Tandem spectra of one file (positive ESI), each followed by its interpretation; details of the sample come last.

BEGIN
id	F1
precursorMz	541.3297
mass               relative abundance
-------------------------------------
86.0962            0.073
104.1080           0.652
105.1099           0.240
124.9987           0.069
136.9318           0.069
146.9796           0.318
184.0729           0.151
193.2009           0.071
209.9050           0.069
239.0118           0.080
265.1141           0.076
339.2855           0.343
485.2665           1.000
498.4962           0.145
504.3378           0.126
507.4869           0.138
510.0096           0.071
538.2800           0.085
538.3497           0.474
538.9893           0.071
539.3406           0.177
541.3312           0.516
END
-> Neutral losses: C4H8 to 485.2665. Small ions: 104.1080 C5H14NO+, 86.0962 C5H12N+. Often a marker: 104.1080 (choline); isomers are possible. No formula scored well. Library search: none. Elutes at 8.1 min.

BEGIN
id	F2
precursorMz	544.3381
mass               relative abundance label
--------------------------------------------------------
86.0976            0.053              C5H12N+
104.1075           0.476              C5H14NO+
105.1123           0.072
111.0799           0.097
174.9920           0.053
184.0711           0.227
193.1606           0.049              C13H21O+
234.9247           0.047
248.9133           0.103
339.2919           0.054              C21H39O3+
356.7087           0.053
401.2419           0.055
437.0545           0.047
442.4496           0.050
485.2652           0.459              C23H43NaO7P+ loss of C3H9N
486.2711           0.072
487.2787           0.081
498.4983           0.135
507.4944           0.088
541.3333           0.216
541.8337           0.053
544.3364           1.000              precursor
END
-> Probably LPC 18:1, C26H52NO7P, as [M+Na]+. Elutes at 8.1 min.

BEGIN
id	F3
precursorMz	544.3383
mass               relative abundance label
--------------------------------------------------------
89.9011            0.038
104.1070           0.407              C5H14NO+
124.9991           0.061
146.9858           0.038              C4H4O4P+
184.0728           0.632              C9H12O4+•
185.0771           0.055
205.0085           0.038
270.1676           0.039              C12H25NNaO4+
339.2973           0.092
442.4857           0.038
442.9594           0.046
480.4879           0.037
485.2644           0.471              C23H43NaO7P+ loss of C3H9N
486.2719           0.087
498.4896           0.123
499.7860           0.040
507.4994           0.309
508.4960           0.046
541.3383           0.122
541.8282           0.197
542.3224           0.107
544.3369           1.000              precursor
END
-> Composition C26H52NNaO7P+; not identified further. This scan alone may not settle the call. Elutes at 8.2 min.

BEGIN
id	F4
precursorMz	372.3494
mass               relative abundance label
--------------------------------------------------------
93.0713            0.043
97.1020            0.033
118.9169           0.032
127.0918           0.038
136.0976           0.033
149.1315           0.032
162.9479           0.048
174.8830           0.032
194.0572           0.032
262.9435           0.032
269.9876           0.029
283.2641           1.000              C18H35O2+ loss of C4H11NO
284.2609           0.066              C17H34NO2+ loss of C5H12O
287.1495           0.054
295.1883           0.039
324.3261           0.065              C21H42NO+ loss of CH4O2
324.9744           0.034
350.8762           0.048
353.2768           0.035
370.3005           0.030
370.4061           0.035
372.3472           0.762              precursor
END
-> Best ion formula, uncertain: C22H46NO3+. This scan alone may not settle the call. Elutes at 8.3 min.

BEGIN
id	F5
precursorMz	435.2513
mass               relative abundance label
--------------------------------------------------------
81.0701            0.156              C6H9+
95.0854            0.129              C7H11+
97.1011            0.091              C7H13+
98.9842            0.133              H4O4P+
109.1000           0.292
119.0832           0.151
121.1005           0.085
123.1171           0.078              C9H15+
155.0116           0.400              C3H8O5P+
161.1335           0.081              C12H17+
163.1495           0.087              C12H19+
164.1227           0.058
184.0746           0.161              C9H12O4+•
245.2346           0.208
263.2379           1.000              C18H31O+
264.2367           0.151
337.2729           0.669
338.2625           0.095
371.2059           0.068
417.2064           0.062
417.2464           0.092
417.2990           0.066
END
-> Probably LPA 18:2, C21H39O7P, as [M+H]+. Elutes at 8.3 min.

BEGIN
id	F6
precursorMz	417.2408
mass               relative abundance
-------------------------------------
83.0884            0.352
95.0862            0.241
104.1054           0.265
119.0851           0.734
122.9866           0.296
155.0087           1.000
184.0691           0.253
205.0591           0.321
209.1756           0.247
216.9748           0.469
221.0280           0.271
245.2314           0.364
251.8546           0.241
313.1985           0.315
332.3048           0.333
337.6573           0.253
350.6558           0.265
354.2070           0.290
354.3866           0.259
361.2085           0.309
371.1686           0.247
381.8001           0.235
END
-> Best ion formula, uncertain: C21H38O6P+. This scan alone may not settle the call. Some main peaks are unassigned, so the spectrum may be mixed. Elutes at 8.3 min.

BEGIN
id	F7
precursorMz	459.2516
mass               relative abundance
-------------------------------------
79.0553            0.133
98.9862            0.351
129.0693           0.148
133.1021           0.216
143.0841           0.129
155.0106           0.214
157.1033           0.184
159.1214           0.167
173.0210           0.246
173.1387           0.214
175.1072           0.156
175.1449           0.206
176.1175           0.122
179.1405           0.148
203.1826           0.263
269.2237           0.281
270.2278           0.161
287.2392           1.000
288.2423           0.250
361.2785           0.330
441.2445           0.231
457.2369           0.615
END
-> Best ion formula, uncertain: C21H41NaO7P+. This scan alone may not settle the call. Elutes at 8.3 min.

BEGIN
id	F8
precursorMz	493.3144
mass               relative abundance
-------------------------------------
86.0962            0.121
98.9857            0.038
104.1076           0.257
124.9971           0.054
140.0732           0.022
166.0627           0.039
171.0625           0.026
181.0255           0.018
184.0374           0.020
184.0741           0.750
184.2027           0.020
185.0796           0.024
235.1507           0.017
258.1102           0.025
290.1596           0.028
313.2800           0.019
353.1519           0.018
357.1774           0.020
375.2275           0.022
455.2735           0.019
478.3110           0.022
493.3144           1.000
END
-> Small ions: 104.1076 C5H14NO+, 86.0962 C5H12N+. Often a marker: 104.1076 (choline); isomers are possible. No formula scored well. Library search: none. Elutes at 8.1 min.

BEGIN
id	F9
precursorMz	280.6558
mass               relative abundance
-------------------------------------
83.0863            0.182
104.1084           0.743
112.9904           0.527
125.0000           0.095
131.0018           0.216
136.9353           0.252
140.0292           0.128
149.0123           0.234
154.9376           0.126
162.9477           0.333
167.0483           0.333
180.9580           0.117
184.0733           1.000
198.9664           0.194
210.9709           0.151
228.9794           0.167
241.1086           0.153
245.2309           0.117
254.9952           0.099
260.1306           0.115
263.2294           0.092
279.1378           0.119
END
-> Likely inorganic or metal-containing ion. This scan alone may not settle the call. Elutes at 8.1 min.

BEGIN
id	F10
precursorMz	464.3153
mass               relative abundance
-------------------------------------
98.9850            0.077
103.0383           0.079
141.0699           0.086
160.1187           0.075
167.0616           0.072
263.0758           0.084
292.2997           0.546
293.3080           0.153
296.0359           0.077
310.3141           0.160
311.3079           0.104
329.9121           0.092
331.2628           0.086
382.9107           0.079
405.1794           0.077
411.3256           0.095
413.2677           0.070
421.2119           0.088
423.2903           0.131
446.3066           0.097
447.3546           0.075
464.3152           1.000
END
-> Composition C23H47NO6P+; not identified further. This scan alone may not settle the call. Elutes at 8.2 min.

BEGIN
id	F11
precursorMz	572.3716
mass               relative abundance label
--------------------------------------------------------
86.0960            0.040              C5H12N+
103.9835           0.047
104.1081           0.213              C5H14NO+
105.1092           0.058
125.0004           0.109              C2H6O4P+
184.0733           1.000              C5H15NO4P+
185.0762           0.074
233.1868           0.041
251.0319           0.040              C8H12O7P+
299.1116           0.038
361.2748           0.033
413.2316           0.036
437.2066           0.040
509.7483           0.041
513.3036           0.033
518.3669           0.038
527.9878           0.049
529.4821           0.037
554.3594           0.078
555.3511           0.045
570.3289           0.062
572.3710           0.756              precursor
END
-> Likely formula C30H54NO7P ([M+H]+, ion C30H55NO7P+). This scan alone may not settle the call. Elutes at 8.2 min.

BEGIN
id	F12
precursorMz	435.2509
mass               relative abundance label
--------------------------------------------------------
93.0698            0.125              C7H9+
95.0852            0.152              C7H11+
97.0665            0.258
98.9853            0.215              H4O4P+
121.1025           0.182              C9H13+
123.1287           0.127
137.1266           0.120
149.1333           0.205              C11H17+
155.0101           0.987              C3H8O5P+
163.1462           0.147
165.1637           0.140              C12H21+
245.2246           0.445
263.2372           1.000              C18H31O+
264.2422           0.250
337.2749           0.877              C21H37O3+ loss of H3PO4
338.2776           0.155
371.4542           0.142
375.2679           0.172
381.2810           0.198
417.2331           0.193
417.3308           0.120
433.2970           0.275
END
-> Probably LPA 18:2, C21H39O7P, as [M+H]+. Elutes at 8.3 min.

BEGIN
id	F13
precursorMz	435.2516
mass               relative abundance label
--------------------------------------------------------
81.0692            0.147
93.0712            0.050              C7H9+
95.0853            0.078              C7H11+
97.0988            0.061
98.9843            0.315              H4O4P+
119.0883           0.236
121.0996           0.076
147.1154           0.071
155.0090           0.526
155.1418           0.061
162.1352           0.082
173.0218           0.293              C3H10O6P+
175.1497           0.065              C13H19+
184.0655           0.057
189.1663           0.074
245.2290           0.188
249.1188           0.051
263.2031           0.059              C17H27O2+
263.2371           0.492              C18H31O+
264.2440           0.193
337.2737           1.000              C21H37O3+ loss of H3PO4
417.2359           0.175
END
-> Probably LPA 18:2, C21H39O7P, as [M+H]+. Elutes at 8.2 min.

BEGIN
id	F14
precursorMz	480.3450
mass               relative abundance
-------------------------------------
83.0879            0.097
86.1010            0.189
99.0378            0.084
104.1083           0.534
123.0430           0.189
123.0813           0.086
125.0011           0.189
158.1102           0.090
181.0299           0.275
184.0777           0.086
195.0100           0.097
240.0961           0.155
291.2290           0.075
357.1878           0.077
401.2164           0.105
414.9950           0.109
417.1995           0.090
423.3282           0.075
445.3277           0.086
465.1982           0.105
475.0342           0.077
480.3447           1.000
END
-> Likely formula C24H50NO6P ([M+H]+, ion C24H51NO6P+). Elutes at 8.2 min.

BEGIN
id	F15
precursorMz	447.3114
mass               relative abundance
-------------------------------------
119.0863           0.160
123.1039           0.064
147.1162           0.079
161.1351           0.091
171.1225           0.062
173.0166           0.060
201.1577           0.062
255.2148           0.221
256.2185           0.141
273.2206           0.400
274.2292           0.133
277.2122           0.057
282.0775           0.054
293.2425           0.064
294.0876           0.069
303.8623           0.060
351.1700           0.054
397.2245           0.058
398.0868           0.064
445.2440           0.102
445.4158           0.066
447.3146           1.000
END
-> Best ion formula, uncertain: C27H43O5+. Elutes at 8.3 min.

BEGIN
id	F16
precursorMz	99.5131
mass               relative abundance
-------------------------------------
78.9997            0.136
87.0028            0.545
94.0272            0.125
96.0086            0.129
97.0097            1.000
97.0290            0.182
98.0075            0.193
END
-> No formula scored well. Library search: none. Elutes at 8.2 min.

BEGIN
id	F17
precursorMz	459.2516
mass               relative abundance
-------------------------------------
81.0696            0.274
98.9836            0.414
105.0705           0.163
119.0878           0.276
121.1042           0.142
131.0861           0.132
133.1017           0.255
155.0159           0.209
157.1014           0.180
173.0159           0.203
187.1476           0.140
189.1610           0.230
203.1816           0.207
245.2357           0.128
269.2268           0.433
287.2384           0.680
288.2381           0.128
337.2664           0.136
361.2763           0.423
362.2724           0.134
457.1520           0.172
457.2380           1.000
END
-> Best ion formula, uncertain: C23H40O7P+. Elutes at 8.2 min.

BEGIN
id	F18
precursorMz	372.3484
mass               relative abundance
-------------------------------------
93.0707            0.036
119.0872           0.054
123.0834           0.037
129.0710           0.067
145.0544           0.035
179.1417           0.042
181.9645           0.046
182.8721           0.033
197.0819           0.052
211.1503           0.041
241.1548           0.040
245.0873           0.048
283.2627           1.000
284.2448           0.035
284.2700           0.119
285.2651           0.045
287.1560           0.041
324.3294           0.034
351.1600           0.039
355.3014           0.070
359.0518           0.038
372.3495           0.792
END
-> Best ion formula, uncertain: C22H46NO3+. This scan alone may not settle the call. Elutes at 8.3 min.

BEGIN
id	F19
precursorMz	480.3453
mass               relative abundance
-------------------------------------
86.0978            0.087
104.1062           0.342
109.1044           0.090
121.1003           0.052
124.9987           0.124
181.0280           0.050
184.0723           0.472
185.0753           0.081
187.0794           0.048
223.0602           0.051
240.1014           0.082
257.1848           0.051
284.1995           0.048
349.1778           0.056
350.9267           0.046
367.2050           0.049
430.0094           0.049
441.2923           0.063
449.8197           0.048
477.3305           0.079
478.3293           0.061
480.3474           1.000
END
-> Composition C24H51NO6P+; not identified further. Elutes at 8.2 min.

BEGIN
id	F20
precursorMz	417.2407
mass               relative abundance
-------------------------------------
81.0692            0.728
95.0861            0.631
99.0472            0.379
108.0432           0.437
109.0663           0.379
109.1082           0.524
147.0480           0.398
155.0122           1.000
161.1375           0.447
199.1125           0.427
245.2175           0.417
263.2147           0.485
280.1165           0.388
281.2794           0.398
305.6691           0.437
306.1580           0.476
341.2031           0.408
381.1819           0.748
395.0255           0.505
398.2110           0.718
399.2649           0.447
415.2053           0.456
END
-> Small ions: 95.0861 C7H11+. No formula scored well. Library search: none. Elutes at 8.2 min.

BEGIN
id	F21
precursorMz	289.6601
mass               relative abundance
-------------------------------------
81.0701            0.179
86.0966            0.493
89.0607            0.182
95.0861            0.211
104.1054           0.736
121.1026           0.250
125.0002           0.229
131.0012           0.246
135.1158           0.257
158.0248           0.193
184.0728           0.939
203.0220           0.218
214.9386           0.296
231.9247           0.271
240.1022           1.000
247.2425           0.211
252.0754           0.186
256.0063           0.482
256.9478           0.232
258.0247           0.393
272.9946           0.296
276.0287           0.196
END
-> Small ions: 89.0607 C4H9O2+, 86.0966 C5H12N+, 81.0701 C6H9+. Often a marker: 89.0607 (polyethylene glycol unit); isomers are possible. No formula scored well. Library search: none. Elutes at 8.1 min.

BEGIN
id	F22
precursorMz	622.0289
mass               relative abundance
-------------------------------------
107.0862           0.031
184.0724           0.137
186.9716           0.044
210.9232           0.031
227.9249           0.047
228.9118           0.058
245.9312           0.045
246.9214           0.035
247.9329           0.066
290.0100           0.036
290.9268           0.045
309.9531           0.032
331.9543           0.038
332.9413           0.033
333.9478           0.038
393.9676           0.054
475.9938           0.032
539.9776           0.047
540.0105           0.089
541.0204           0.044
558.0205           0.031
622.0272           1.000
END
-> Small ions: 107.0862 C8H11+. No formula scored well. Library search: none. Elutes at 8.3 min.

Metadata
Organism: Homo sapiens
Instrument: maXis 4G
Study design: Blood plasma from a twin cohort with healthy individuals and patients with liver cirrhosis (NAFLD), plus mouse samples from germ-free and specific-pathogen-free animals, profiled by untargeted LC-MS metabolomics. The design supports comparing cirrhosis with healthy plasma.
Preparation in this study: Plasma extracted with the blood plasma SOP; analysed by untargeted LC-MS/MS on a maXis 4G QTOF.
Clinical group: healthy
Material: blood plasma
Data set: Nobel twin study blood plasma
MassIVE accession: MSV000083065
